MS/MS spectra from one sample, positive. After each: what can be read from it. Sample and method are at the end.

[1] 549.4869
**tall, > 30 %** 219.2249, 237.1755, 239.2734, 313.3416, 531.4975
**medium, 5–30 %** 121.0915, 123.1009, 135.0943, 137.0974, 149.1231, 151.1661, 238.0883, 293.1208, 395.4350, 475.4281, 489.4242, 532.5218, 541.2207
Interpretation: The ion is C35H65O4+. This scan alone may not settle the call. Eluted at 2601 s.

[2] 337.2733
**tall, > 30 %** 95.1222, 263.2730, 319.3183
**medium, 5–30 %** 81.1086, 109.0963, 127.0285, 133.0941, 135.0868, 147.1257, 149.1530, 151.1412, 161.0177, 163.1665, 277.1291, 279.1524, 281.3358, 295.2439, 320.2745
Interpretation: Tentative composition C21H37O3+. Eluted at 2605 s.

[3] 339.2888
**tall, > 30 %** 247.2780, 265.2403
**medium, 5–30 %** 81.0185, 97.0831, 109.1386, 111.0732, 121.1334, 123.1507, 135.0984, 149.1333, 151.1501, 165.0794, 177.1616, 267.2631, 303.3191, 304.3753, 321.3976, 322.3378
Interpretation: The ion is C21H39O3+. This scan alone may not settle the call. Much of the strong signal is not assigned to this ion. Eluted at 2610 s.

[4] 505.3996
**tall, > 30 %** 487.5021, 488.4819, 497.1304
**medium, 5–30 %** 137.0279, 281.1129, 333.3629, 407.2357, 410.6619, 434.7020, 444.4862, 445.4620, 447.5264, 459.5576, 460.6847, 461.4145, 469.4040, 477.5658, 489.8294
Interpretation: Tentative composition C30H53N2O4+. This scan alone may not settle the call. Much of the strong signal is not assigned to this ion. Eluted at 2614 s.

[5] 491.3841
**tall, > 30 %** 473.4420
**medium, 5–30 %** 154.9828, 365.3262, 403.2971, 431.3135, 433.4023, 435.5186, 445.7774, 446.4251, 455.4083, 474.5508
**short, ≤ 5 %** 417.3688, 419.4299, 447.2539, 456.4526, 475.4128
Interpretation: Tentative composition C29H51N2O4+. This scan alone may not settle the call. Much of the strong signal is not assigned to this ion. Eluted at 2617 s.

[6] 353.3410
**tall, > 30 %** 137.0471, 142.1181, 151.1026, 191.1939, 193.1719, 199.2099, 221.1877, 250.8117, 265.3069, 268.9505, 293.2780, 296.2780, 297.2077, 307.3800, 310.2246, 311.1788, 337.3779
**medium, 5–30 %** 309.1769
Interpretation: The ion is C23H45O2+. This scan alone may not settle the call. Eluted at 2619 s.

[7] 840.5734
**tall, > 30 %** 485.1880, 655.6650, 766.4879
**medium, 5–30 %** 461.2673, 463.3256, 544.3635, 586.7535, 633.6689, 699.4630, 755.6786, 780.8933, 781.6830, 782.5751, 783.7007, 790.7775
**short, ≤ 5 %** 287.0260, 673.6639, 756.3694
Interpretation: Tentative composition C46H83NO10P+. This scan alone may not settle the call. Much of the strong signal is not assigned to this ion. Eluted at 2623 s.

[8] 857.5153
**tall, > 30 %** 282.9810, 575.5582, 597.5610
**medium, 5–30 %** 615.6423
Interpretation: Tentative composition C43H79NaO13P+. This scan alone may not settle the call. Eluted at 2624 s.

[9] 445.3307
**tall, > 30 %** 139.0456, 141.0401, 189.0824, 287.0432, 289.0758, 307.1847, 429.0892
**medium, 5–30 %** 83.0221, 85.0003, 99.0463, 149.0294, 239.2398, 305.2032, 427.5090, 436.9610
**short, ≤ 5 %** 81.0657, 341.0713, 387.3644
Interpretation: Tentative composition C28H45O4+. This scan alone may not settle the call. Much of the strong signal is not assigned to this ion. Eluted at 2626 s.

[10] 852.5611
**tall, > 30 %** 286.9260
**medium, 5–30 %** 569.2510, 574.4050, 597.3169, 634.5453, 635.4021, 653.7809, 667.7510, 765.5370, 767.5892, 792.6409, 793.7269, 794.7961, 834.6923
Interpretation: Tentative composition C43H83NO13P+. Another ion of the same compound would help confirm this. Much of the strong signal is not assigned to this ion. Eluted at 2628 s.

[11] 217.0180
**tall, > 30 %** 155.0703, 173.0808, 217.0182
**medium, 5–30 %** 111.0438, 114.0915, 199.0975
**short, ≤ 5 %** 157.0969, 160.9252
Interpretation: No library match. No confident formula. Small ions: 111.0438 C6H7O2+. Eluted at 2628 s.

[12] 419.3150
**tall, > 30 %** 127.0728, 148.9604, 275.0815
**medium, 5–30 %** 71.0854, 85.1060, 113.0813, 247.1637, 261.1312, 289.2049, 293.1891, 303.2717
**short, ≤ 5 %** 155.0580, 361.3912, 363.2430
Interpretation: The ion is C26H43O4+. This scan alone may not settle the call. Much of the strong signal is not assigned to this ion. Eluted at 2630 s.

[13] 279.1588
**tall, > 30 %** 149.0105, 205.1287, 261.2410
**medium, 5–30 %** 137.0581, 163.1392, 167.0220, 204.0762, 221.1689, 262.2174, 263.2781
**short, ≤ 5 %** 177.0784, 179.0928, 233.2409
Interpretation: The ion is C16H23O4+. This scan alone may not settle the call. Much of the strong signal is not assigned to this ion. Eluted at 2632 s.

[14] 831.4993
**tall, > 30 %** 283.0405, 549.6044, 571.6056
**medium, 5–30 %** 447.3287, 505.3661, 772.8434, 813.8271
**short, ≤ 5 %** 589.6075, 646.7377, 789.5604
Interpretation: The ion is C41H77NaO13P+. This scan alone may not settle the call. Eluted at 2633 s.

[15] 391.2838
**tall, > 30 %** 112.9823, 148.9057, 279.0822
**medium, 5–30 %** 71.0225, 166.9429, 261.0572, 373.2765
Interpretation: Tentative composition C24H39O4+. This scan alone may not settle the call. Much of the strong signal is not assigned to this ion. Eluted at 2635 s.

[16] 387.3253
**tall, > 30 %** 267.2320 [C17H31O2+]
**medium, 5–30 %** 95.0168, 97.0555, 105.0051, 111.0371, 137.0368, 249.2446, 369.3493
**short, ≤ 5 %** 109.0536, 123.0254
Interpretation: The ion is C26H43O2+. This scan alone may not settle the call. Confidence 0.97. Eluted at 2638 s.
Possible structures for C26H42O2 [M+H]+ (probability): 2-phenylethenyl octadecanoate, CCCCCCCCCCCCCCCCCC(=O)OC=Cc1ccccc1, p=0.35; 1-Phenyl-1,3-eicosanedione, CCCCCCCCCCCCCCCCCC(=O)CC(=O)c1ccccc1, p=0.12; (4-ethenylphenyl) octadecanoate, C=Cc1ccc(OC(=O)CCCCCCCCCCCCCCCCC)cc1, p=0.06; none of these, p=0.47

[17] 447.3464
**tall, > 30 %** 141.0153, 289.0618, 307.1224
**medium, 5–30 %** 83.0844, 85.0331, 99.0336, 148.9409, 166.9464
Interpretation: Tentative composition C28H47O4+. This scan alone may not settle the call. Much of the strong signal is not assigned to this ion. Eluted at 2644 s.

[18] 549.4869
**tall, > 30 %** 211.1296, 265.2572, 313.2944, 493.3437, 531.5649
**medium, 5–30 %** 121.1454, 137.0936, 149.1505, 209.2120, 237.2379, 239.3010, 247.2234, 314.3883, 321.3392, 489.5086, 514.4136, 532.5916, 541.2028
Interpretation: The ion is C35H65O4+. This scan alone may not settle the call. Eluted at 2665 s.

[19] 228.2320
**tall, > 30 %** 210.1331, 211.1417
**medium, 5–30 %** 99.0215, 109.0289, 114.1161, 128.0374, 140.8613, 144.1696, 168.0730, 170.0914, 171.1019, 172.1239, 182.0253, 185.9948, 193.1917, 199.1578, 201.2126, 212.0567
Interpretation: Tentative composition C14H30NO+. This scan alone may not settle the call. Much of the strong signal is not assigned to this ion. Eluted at 2667 s.

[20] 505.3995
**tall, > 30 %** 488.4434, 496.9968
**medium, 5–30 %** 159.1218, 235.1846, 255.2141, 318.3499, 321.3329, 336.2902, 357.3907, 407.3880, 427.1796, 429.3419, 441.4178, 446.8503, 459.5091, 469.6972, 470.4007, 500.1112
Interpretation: Tentative composition C30H53N2O4+. This scan alone may not settle the call. Eluted at 2669 s.

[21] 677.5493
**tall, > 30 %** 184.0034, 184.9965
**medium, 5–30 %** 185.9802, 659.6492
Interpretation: Reads as inorganic or metal-containing ion. This scan alone may not settle the call. Confidence 0.78. Eluted at 2678 s.

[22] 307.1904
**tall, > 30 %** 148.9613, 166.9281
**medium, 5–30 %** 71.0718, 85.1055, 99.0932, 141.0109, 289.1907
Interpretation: The ion is C18H27O4+. This scan alone may not settle the call. Much of the strong signal is not assigned to this ion. Eluted at 2692 s.

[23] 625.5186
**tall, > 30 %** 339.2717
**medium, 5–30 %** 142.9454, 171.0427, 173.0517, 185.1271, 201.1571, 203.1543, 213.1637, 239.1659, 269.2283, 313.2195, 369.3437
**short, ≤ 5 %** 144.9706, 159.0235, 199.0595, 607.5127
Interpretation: The ion is C41H69O4+. This scan alone may not settle the call. Much of the strong signal is not assigned to this ion. Eluted at 2694 s.

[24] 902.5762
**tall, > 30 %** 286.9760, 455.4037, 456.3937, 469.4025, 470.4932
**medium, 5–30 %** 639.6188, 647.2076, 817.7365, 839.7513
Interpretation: Tentative composition C47H85NO13P+. Another ion of the same compound would help confirm this. Eluted at 2697 s.

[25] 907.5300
**tall, > 30 %** 647.5324
**medium, 5–30 %** 282.9305, 625.5406 [C38H73O6+]
Interpretation: Ion C47H81NaO13P+, likely [M+Na]+ of C47H81O13P; structure open. Likely class: Glycerophospholipids. This scan alone may not settle the call. Confidence 0.91. Eluted at 2705 s.

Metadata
Organism or sample type: Homo sapiens
Instrument: LTQ Orbitrap Velos
Sample: material: Calu-3 2B4 cells; time: 7 hours; method: lipidomics, positive mode; treatment: MERS-CoV delta4b mutant infection
Data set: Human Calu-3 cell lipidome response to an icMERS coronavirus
